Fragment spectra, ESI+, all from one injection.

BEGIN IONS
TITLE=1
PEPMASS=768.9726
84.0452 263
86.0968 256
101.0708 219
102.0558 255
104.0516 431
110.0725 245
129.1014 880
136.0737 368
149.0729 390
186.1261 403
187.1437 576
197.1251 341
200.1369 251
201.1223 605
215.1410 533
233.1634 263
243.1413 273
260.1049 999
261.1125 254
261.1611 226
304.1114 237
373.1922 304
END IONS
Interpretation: Low-mass fragments fit 101.0708 C4H9N2O+, 86.0968 C5H12N+. Possible markers: 86.0968 (leucine or isoleucine immonium). Elutes at 271 s.

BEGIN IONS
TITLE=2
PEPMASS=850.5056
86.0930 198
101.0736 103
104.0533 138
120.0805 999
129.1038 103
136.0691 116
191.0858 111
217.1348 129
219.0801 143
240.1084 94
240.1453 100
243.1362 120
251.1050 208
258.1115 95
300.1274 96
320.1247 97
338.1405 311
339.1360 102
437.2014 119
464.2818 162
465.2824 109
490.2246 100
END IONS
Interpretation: Low-mass fragments fit 120.0805 C8H10N+. Possible markers: 120.0805 (phenylalanine immonium). Elutes at 304 s.

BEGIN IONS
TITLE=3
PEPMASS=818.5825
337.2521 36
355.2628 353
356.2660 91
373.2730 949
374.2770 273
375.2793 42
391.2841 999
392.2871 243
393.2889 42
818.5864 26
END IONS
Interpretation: Ion formula probably C48H81O10+. What was isolated is the M+1 isotope of that ion. Elutes at 310 s.

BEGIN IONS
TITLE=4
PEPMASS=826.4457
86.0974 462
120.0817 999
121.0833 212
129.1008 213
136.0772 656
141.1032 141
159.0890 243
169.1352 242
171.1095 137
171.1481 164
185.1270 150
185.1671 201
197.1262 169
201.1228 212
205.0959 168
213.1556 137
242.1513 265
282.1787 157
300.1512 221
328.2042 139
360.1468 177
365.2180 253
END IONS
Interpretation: Unassigned. Elutes at 315 s.

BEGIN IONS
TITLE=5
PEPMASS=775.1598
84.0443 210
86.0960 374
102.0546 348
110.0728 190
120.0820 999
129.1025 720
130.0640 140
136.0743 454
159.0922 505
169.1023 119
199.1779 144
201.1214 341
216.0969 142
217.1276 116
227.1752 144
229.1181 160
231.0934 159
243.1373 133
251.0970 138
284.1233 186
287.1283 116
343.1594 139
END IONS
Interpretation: Low-mass fragments fit 130.0640 C9H8N+, 129.1025 C6H13N2O+, 102.0546 C4H8NO2+, 86.0960 C5H12N+, 84.0443 C4H6NO+. Possible markers: 86.0960 (leucine or isoleucine immonium), 84.0443 (glutamate or glutamine fragment). Elutes at 318 s.

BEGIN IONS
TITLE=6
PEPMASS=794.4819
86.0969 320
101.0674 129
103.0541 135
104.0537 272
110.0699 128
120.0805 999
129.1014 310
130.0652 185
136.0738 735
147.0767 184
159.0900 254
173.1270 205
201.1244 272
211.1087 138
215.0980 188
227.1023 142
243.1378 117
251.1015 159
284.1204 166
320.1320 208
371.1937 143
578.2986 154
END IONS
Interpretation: Low-mass fragments fit 130.0652 C9H8N+, 120.0805 C8H10N+, 103.0541 C8H7+, 86.0969 C5H12N+. Possible markers: 130.0652 (indole methylene), 120.0805 (phenylalanine immonium), 86.0969 (leucine or isoleucine immonium). Elutes at 318 s.

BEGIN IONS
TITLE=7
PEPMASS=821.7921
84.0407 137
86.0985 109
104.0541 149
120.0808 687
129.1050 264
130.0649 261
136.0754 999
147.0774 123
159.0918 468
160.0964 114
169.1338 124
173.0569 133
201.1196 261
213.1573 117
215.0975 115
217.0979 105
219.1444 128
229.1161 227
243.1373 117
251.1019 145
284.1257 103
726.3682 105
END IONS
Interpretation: Low-mass fragments fit 169.1338 C9H17N2O+, 159.0918 C10H11N2+, 136.0754 C8H10NO+, 130.0649 C9H8N+, 120.0808 C8H10N+. Possible markers: 159.0918 (tryptophan immonium), 136.0754 (tyrosine immonium), 130.0649 (indole methylene). Elutes at 319 s.

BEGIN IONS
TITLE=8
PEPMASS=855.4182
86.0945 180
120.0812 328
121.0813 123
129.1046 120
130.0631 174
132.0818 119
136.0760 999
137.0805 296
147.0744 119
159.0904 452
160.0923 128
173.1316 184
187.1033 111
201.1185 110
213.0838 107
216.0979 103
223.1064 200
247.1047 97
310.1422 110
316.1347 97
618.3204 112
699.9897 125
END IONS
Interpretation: Low-mass fragments fit 173.1316 C13H17+, 159.0904 C10H11N2+, 136.0760 C8H10NO+, 120.0812 C8H10N+. Possible markers: 159.0904 (tryptophan immonium), 136.0760 (tyrosine immonium), 120.0812 (phenylalanine immonium). Elutes at 325 s.

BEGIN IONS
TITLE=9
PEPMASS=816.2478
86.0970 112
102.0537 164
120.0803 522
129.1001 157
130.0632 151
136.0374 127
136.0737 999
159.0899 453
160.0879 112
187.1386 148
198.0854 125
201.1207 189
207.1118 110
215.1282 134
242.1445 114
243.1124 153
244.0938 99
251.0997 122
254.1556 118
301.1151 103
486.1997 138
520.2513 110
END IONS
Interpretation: Low-mass fragments fit 120.0803 C8H10N+, 86.0970 C5H12N+. Possible markers: 120.0803 (phenylalanine immonium). Elutes at 327 s.

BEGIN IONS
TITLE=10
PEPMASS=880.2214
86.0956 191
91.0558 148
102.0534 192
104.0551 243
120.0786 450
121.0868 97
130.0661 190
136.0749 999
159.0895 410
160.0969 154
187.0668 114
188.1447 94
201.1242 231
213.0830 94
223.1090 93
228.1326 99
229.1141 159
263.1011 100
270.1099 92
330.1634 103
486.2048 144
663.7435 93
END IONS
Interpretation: Low-mass fragments fit 160.0969 C7H14NO3+, 86.0956 C5H12N+. Possible markers: 86.0956 (leucine or isoleucine immonium). Elutes at 329 s.

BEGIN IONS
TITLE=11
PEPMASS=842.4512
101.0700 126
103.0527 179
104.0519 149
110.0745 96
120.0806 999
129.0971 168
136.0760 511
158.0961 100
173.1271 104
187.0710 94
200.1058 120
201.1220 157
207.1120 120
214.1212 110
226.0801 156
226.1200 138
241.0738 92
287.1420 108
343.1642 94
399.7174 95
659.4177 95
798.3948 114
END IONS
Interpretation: Low-mass fragments fit 158.0961 C11H12N+, 136.0760 C8H10NO+, 120.0806 C8H10N+, 101.0700 C4H9N2O+. Possible markers: 136.0760 (tyrosine immonium), 120.0806 (phenylalanine immonium). Elutes at 355 s.

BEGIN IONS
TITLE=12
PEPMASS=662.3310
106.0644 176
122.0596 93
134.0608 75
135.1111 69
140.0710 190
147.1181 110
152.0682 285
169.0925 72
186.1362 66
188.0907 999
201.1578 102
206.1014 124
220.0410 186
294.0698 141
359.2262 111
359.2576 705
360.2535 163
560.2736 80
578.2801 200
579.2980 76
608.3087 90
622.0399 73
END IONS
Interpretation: Ion formula probably C31H53NO12P+. Elutes at 357 s.
Annotated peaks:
- 560.2736: C30H43NO7P+
- 360.2535: C22H34NO3+
- 359.2576: C23H35O3+
- 206.1014: C8H16NO5+
- 188.0907: C8H14NO4+
- 140.0710: C7H10NO2+
- 122.0596: C7H8NO+
- 106.0644: C7H8N+
Possible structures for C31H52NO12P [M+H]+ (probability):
- CCC=CCC=CCC=CCC=CCC=CCCCC(=O)OCC(O)COP(=O)(O)OCCNCC1(O)OCC(O)C(O)C1O (in silico) 0.11
- CCC=CCC=CCC=CCC=CCC=CCCCC(=O)OC(CO)COP(=O)(O)OCCNCC1(O)OCC(O)C(O)C1O (in silico) 0.05
- not listed 0.84

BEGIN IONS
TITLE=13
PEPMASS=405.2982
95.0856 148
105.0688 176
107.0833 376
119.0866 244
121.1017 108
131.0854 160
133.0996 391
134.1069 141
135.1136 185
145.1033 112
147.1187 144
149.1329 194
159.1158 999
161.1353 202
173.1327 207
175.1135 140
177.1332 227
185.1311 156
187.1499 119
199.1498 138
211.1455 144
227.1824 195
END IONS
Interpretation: Composition C25H41O4+; not identified further. Elutes at 358 s.

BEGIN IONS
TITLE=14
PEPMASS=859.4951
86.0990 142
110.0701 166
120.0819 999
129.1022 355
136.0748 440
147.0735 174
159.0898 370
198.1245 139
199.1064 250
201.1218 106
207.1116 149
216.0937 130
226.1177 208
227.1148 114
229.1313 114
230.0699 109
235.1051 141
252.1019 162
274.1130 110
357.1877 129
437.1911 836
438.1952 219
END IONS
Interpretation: Low-mass fragments fit 129.1022 C6H13N2O+. Elutes at 361 s.

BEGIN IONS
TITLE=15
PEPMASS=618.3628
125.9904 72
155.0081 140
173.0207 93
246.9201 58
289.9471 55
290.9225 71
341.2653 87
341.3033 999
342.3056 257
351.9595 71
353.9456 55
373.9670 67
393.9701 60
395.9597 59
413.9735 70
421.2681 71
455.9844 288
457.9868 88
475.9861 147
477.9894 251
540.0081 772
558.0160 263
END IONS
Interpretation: Ion formula probably C27H57NO12P+. This scan alone may not settle the call. Some main peaks are unassigned, so the spectrum may be mixed. Elutes at 431 s.

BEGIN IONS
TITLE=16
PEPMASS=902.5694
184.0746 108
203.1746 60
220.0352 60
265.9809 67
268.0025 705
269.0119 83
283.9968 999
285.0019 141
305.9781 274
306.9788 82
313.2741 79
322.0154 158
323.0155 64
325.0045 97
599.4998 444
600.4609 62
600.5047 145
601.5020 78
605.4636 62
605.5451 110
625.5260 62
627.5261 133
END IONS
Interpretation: Ion formula probably C47H85NO13P+. This scan alone may not settle the call. Elutes at 570 s.

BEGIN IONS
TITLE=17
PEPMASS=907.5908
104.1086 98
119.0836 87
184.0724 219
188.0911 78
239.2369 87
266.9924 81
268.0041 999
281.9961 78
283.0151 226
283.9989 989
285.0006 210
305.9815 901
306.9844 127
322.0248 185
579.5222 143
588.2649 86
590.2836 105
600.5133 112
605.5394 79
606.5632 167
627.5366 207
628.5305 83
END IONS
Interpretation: Not annotated. Elutes at 573 s.

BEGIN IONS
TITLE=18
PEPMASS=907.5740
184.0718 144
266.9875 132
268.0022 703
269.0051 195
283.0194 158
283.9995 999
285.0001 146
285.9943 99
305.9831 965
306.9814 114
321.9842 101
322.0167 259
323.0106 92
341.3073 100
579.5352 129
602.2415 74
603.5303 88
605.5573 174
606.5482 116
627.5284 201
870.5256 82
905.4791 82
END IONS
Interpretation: No annotation. Elutes at 574 s.

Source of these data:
Source: Mus musculus
Acquired on: maXis
Material: liver
Health: healthy
Extract: methanol-water (7:3)
Treatment: gavage of Taurocholic acid
Background: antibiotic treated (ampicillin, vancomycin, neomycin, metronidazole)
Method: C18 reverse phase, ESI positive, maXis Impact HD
Study: Antibiotic Mice All Tissue
